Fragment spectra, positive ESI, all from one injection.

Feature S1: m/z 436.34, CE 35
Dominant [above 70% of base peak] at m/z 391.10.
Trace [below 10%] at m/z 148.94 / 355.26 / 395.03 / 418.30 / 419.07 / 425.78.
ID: Best ion formula, uncertain: C26H46NO4+. This spectrum alone may not be enough to confirm it. Elutes at 38.9 min.

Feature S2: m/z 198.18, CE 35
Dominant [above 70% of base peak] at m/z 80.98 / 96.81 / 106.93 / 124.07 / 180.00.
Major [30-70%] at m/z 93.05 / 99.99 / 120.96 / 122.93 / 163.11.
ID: Best ion formula, uncertain: C12H24NO+. This spectrum alone may not be enough to confirm it. Elutes at 38.6 min.

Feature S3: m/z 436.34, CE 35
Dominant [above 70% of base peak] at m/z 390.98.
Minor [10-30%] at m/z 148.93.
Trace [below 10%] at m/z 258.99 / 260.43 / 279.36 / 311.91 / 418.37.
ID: Best ion formula, uncertain: C26H46NO4+. This spectrum alone may not be enough to confirm it. Elutes at 39.0 min.

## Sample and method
Instrument: LTQ-FT (Thermo Fisher Scientific)
This injection: a blank or control run
Project: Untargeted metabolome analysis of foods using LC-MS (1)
